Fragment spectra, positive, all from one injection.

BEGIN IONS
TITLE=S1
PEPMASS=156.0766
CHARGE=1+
69.045 34 C3H5N2+ (C3H5NO2 lost)
70.065 15 C4H8N+ (C2H2N2O2 lost)
72.081 17 C4H10N+ (C2N2O2 lost)
87.055 20 C3H7N2O+ (C3H3NO lost)
97.076 20 C5H9N2+ (CHNO2 lost)
98.096 10
110.071 100 C5H8N3+ (CH2O2 lost)
111.092 11
112.087 13 C5H10N3+ (CO2 lost)
114.103 33
END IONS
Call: [M+H]+ of C6H9N3O2; best candidate, uncertain: histidine, NC(Cc1c[nH]cn1)C(=O)O. It comes off at 7.4 min.
Possible structures for C6H9N3O2 [M+H]+ (probability): 0.62 histidine, NC(Cc1c[nH]cn1)C(=O)O; 0.38 other

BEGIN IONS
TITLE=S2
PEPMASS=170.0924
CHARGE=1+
59.061 32 C2H7N2+ (C5H5NO2 lost)
72.081 11 C4H10N+ (C3H2N2O2 lost)
83.060 17 C4H7N2+ (C3H5NO2 lost)
85.076 12 C4H9N2+ (C3H3NO2 lost)
98.071 13 C4H8N3+ (C3H4O2 lost)
100.112 100
111.092 45 C6H11N2+ (CHNO2 lost)
113.107 23
124.087 29 C6H10N3+ (CH2O2 lost)
154.134 14
END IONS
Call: C7H12N3O2+; most likely C7H11N3O2 as [M+H]+. No structure assigned. It comes off at 7.4 min.
Possible structures (probability): 0.06 1-Methyl-L-histidine, Cn1cnc(CC(N)C(=O)O)c1 as [M+H]+; 0.06 3-methylhistidine, C[n+]1c[nH]cc1CC(N)C(=O)O as [M+H]+; 0.04 2-(1H-imidazol-5-ylmethylamino)propanoic acid, CC(NCc1cnc[nH]1)C(=O)O as [M+H]+; 0.84 other

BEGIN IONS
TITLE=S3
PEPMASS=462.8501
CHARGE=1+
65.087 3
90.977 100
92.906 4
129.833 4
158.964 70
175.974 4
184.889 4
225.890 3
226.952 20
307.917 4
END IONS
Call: Probably not a sample metabolite as such: salt cluster ion, C4H8O10Cl2Na6K+. It comes off at 7.3 min.

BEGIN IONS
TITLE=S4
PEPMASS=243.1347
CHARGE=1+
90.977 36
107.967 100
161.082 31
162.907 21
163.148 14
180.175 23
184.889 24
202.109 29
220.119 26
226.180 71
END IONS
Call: Tentative composition C12H15N6+. This ion alone may not settle the call. Much of the strong signal is not assigned to this ion. It comes off at 7.3 min.

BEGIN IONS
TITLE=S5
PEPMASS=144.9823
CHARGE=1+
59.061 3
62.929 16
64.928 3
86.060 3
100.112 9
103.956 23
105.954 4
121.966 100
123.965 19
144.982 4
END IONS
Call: Likely inorganic or metal-containing ion. It comes off at 7.5 min.

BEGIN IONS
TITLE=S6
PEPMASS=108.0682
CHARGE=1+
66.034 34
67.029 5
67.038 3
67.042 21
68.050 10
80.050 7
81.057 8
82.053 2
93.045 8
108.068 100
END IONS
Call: Neutral losses: HCN to 81.057. Small ions: 93.045 C5H5N2+, 80.050 C5H6N+, 68.050 C4H6N+, 67.029 C3H3N2+, 66.034 C4H4N+. It comes off at 7.5 min.

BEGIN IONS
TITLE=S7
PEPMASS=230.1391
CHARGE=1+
147.067 16 C7H7N4+ (C5H9N lost)
148.087 16 C8H10N3+ (C4H6N2 lost)
149.083 13 C7H9N4+ (C5H7N lost)
184.889 10
187.098 20 C10H11N4+ (C2H5N lost)
188.093 10 C9H10N5+ (C3H6 lost)
188.106 37 C10H12N4+•
189.113 12 C10H13N4+ (C2H3N lost)
190.109 11
230.140 100 C12H16N5+ (precursor)
END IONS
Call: Tentative composition C12H16N5+. A better scan would help confirm this. It comes off at 7.5 min.

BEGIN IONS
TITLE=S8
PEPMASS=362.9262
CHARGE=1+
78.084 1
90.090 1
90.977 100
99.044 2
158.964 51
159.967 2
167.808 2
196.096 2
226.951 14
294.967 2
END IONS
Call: Probably not a sample metabolite as such: salt cluster ion, C5H5O10Na6+. It comes off at 7.6 min.

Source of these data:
Instrument: Q Exactive
Run details: run type: blank
Study: Schizophrenia and aging study
